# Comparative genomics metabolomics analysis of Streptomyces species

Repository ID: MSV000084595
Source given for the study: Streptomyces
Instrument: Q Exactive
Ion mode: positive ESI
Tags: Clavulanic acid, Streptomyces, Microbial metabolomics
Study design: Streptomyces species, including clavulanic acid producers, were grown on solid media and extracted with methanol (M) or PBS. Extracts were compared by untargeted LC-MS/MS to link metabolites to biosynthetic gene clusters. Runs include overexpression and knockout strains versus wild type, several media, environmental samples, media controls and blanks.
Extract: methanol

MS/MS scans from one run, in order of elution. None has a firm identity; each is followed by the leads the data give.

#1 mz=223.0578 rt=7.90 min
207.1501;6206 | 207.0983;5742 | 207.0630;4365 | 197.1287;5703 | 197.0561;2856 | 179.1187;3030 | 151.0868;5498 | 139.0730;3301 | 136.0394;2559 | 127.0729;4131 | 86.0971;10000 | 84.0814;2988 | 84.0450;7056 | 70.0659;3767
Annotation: Low-mass fragments fit 84.0450 C4H6NO+. Commonly read as 84.0450 (glutamate or glutamine fragment), though other structures fit. Formula: undetermined. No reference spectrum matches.

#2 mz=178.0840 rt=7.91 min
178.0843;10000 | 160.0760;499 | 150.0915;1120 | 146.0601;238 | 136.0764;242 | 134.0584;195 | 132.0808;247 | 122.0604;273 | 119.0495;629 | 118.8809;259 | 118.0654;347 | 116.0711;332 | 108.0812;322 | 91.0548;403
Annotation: Low-mass fragments fit 136.0764 C8H10NO+, 122.0604 C7H8NO+, 116.0711 C5H10NO2+, 108.0812 C7H10N+. Commonly read as 136.0764 (tyrosine immonium), though other structures fit. Formula: undetermined. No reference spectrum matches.

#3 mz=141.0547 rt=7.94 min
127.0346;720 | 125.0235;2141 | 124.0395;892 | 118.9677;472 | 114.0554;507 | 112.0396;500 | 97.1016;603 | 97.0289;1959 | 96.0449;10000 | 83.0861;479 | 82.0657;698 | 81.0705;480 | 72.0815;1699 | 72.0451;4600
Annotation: Likely formula C7H8O3 ([M+H]+, ion C7H9O3+). Some main peaks are unassigned, so the spectrum may be mixed.

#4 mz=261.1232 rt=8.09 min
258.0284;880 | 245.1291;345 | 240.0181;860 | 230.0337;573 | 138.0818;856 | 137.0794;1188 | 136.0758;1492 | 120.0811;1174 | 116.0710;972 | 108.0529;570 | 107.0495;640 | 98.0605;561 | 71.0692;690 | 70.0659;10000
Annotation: Tentatively cyclo(tyrosyl-prolyl), O=C1NC(Cc2ccc(O)cc2)C(=O)N2CCCC12 or a related isomer (C14H16N2O3, [M+H]+).
Peak formulas, by exact mass: 136.0758 C8H10NO+ loss of C6H7NO2; 120.0811 C8H10N+ loss of C6H7NO3; 116.0710 C5H10NO2+ loss of C9H7NO; 107.0495 C7H7O+ loss of C7H10N2O2; 98.0605 C5H8NO+ loss of C9H9NO2; 70.0659 C4H8N+ loss of C10H9NO3
Structure candidates for C14H16N2O3 [M+H]+, most likely first: cyclo(tyrosyl-prolyl), O=C1NC(Cc2ccc(O)cc2)C(=O)N2CCCC12, p=35%; O=C1NC(Cc2ccccc2O)C(=O)N2CCCC12 (in silico), p=3%; other, p=62%

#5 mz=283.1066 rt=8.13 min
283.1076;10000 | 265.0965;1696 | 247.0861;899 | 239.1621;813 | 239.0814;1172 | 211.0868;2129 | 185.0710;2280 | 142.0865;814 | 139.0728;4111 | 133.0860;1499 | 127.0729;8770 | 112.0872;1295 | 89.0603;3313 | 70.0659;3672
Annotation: Tentative composition C16H15N2O3+. This scan alone may not settle the call.

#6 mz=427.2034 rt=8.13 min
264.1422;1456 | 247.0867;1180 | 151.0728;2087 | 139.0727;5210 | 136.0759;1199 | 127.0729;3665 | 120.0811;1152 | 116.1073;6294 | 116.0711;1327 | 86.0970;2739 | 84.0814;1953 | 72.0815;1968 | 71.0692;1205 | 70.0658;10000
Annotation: Low-mass fragments fit 136.0759 C8H10NO+, 120.0811 C8H10N+, 116.1073 C6H14NO+, 116.0711 C5H10NO2+, 86.0970 C5H12N+, 84.0814 C5H10N+, 72.0815 C4H10N+. Commonly read as 86.0970 (leucine or isoleucine immonium), 84.0814 (lysine or pipecolate immonium), though other structures fit. Formula: undetermined. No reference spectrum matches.

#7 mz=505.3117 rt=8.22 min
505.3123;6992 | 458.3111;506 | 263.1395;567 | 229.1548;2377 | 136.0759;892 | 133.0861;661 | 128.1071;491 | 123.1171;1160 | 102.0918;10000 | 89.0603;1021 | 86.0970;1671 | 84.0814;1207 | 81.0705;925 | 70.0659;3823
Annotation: Low-mass fragments fit 136.0759 C8H10NO+, 133.0861 C6H13O3+, 123.1171 C9H15+, 102.0918 C5H12NO+, 89.0603 C4H9O2+, 86.0970 C5H12N+, 84.0814 C5H10N+, 81.0705 C6H9+. Commonly read as 86.0970 (leucine or isoleucine immonium), though other structures fit. Formula: undetermined. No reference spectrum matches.

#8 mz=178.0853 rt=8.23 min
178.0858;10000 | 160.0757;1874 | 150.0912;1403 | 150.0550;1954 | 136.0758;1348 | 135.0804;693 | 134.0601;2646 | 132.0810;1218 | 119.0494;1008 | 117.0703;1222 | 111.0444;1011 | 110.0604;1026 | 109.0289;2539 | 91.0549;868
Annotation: Tentative composition C10H12NO2+.
Peak formulas, by exact mass: 178.0858 precursor; 160.0757 C10H10NO+ loss of H2O; 150.0912 C9H12NO+ loss of CO; 150.0550 C8H8NO2+ loss of C2H4; 136.0758 C8H10NO+ loss of C2H2O; 135.0804 C9H11O+ loss of HNCO; 134.0601 C8H8NO+ loss of C2H4O; 132.0810 C9H10N+ loss of CH2O2; 119.0494 C8H7O+ loss of C2H5NO; 117.0703 C9H9+ loss of CH3NO2; 111.0444 C6H7O2+ loss of C4H5N; 110.0604 C6H8NO+ loss of C4H4O; 109.0289 C6H5O2+ loss of C4H7N; 91.0549 C7H7+ loss of C3H5NO2
